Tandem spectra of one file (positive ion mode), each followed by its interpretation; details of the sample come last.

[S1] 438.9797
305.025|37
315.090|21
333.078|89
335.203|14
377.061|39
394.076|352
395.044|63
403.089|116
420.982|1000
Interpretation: Reads as inorganic or metal-containing ion. A better scan would help confirm this. RT = 918 s Energy setting: 35.

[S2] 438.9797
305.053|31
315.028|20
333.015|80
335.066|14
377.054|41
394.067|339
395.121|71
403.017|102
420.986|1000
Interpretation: Reads as inorganic or metal-containing ion. A better scan would help confirm this. RT = 920 s Energy setting: 35.

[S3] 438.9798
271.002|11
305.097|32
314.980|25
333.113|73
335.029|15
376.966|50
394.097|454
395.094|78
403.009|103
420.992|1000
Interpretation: Reads as inorganic or metal-containing ion. A better scan would help confirm this. RT = 922 s Energy setting: 35.

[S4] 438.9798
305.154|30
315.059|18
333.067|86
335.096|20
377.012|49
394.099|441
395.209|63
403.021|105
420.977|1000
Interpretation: Reads as inorganic or metal-containing ion. A better scan would help confirm this. RT = 924 s Energy setting: 35.

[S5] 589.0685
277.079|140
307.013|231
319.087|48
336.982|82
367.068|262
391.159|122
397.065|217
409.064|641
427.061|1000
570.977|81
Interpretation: No formula scored well. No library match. RT = 931 s Energy setting: 35.

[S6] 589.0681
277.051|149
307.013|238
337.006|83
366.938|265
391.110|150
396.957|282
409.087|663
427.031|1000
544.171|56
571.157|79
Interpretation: No formula scored well. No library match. RT = 952 s Energy setting: 35.

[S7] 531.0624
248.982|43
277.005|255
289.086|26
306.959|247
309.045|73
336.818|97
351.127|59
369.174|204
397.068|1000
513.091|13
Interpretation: Reads as inorganic or metal-containing ion. A better scan would help confirm this. RT = 954 s Energy setting: 35.

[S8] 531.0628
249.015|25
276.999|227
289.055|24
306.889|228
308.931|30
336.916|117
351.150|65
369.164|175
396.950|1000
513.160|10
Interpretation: Reads as inorganic or metal-containing ion. A better scan would help confirm this. RT = 957 s Energy setting: 35.

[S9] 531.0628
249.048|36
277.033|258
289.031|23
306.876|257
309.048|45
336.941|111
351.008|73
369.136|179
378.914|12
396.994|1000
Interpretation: Reads as inorganic or metal-containing ion. A better scan would help confirm this. RT = 959 s Energy setting: 35.

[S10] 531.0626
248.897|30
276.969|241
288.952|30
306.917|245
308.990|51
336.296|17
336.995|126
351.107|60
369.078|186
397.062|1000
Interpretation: Reads as inorganic or metal-containing ion. A better scan would help confirm this. RT = 961 s Energy setting: 35.

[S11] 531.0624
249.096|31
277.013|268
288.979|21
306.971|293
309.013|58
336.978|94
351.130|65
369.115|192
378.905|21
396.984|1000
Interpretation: Reads as inorganic or metal-containing ion. A better scan would help confirm this. RT = 963 s Energy setting: 35.

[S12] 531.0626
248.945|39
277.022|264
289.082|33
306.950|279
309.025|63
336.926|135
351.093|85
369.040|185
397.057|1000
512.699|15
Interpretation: Reads as inorganic or metal-containing ion. A better scan would help confirm this. RT = 965 s Energy setting: 35.

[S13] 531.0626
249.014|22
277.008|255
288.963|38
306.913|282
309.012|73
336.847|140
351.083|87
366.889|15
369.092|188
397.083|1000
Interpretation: Reads as inorganic or metal-containing ion. A better scan would help confirm this. RT = 968 s Energy setting: 35.

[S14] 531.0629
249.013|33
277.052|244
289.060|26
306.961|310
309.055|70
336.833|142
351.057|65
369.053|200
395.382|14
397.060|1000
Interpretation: Reads as inorganic or metal-containing ion. A better scan would help confirm this. RT = 970 s Energy setting: 35.

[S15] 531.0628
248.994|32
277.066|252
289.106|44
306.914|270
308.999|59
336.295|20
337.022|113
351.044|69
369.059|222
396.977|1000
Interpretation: No formula scored well. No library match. RT = 978 s Energy setting: 35.

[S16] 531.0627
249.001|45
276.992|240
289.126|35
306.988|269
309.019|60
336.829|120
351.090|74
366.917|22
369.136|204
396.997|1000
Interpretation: No formula scored well. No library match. RT = 992 s Energy setting: 35.

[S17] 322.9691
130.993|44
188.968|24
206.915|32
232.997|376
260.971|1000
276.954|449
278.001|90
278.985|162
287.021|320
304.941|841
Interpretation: Reads as inorganic or metal-containing ion. RT = 995 s Energy setting: 35.

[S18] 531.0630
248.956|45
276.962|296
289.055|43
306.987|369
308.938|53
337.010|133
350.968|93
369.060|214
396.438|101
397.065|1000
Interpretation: Reads as inorganic or metal-containing ion. A better scan would help confirm this. RT = 996 s Energy setting: 35.

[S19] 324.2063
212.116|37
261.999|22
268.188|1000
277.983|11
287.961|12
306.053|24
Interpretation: Tentative composition C20H26N3O+. A better scan would help confirm this. Some main peaks are unassigned, so the spectrum may be mixed. RT = 997 s Energy setting: 35.

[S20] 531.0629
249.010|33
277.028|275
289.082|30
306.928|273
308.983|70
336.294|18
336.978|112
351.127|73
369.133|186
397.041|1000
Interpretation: Reads as inorganic or metal-containing ion. A better scan would help confirm this. RT = 999 s Energy setting: 35.

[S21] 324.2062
212.143|32
262.103|25
268.192|1000 C18H24N2+•
277.871|13
305.951|28
Interpretation: Tentative composition C20H26N3O+. A better scan would help confirm this. RT = 999 s Energy setting: 35.

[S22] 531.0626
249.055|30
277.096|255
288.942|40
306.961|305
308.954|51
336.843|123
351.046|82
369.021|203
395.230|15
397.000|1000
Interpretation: Reads as inorganic or metal-containing ion. A better scan would help confirm this. RT = 1001 s Energy setting: 35.

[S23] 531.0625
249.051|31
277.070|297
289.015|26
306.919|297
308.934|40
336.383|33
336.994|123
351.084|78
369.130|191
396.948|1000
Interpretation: Reads as inorganic or metal-containing ion. A better scan would help confirm this. RT = 1003 s Energy setting: 35.

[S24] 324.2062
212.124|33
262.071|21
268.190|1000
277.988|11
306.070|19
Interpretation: Tentative composition C20H26N3O+. A better scan would help confirm this. Some main peaks are unassigned, so the spectrum may be mixed. RT = 1003 s Energy setting: 35.

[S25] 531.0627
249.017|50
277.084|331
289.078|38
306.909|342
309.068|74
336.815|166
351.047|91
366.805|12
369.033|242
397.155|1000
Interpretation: Reads as inorganic or metal-containing ion. A better scan would help confirm this. RT = 1005 s Energy setting: 35.

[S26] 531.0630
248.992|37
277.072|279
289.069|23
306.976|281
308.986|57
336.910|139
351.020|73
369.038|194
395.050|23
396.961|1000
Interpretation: Reads as inorganic or metal-containing ion. RT = 1007 s Energy setting: 35.

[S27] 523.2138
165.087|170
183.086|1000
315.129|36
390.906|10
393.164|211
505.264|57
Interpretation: Candidate ion formulas, none certain: C21H35N2O13+ (86% of fragment height). The first would be C21H34N2O13 as [M+H]+. Under C21H35N2O13+: main product ions: 393.164 C19H25N2O7+, 183.086 C6H15O6+, 165.087 C5H13N2O4+. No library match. RT = 1046 s Energy setting: 35.

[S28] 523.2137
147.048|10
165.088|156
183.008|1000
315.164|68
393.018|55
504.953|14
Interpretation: Candidate ion formulas, none certain: C24H36NaO11+ (79% of fragment height). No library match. RT = 1056 s Energy setting: 35.

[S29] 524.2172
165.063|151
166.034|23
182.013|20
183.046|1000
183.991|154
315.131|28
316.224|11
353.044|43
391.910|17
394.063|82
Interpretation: No formula scored well. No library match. RT = 1104 s Energy setting: 35.

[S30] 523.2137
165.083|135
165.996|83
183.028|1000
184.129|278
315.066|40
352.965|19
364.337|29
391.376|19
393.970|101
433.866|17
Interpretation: No formula scored well. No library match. RT = 1106 s Energy setting: 35.

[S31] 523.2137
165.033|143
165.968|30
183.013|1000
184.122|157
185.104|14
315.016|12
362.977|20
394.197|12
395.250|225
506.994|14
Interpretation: No formula scored well. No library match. RT = 1109 s Energy setting: 35.

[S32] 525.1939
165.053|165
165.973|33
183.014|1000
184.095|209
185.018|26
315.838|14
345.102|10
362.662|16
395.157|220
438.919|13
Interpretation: No formula scored well. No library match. RT = 1114 s Energy setting: 35.

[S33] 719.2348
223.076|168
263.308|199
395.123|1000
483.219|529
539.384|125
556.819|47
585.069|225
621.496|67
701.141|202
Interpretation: Candidate ion formulas, none certain: C26H43N2O21+ (49% of fragment height). Under C26H43N2O21+: assigned ions: 483.219 C19H35N2O12+, 395.123 C21H19N2O6+, 223.076 C15H11O2+. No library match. RT = 1118 s Energy setting: 35.

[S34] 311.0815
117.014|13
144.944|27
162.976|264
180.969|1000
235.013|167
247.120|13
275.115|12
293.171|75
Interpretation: Tentative composition C12H15N4O4S+. A better scan would help confirm this. RT = 1222 s Energy setting: 35.

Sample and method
Listed for the study as a whole: Petroselinum crispum, blank sample
MS platform: LTQ-FT (Thermo Fisher Scientific)
Run details: treatment: cultivation shelf grown, 15N labeled; cultivar: Paramount; organism: Petroselinum crispum
Study: LC-MS analysis of parsley
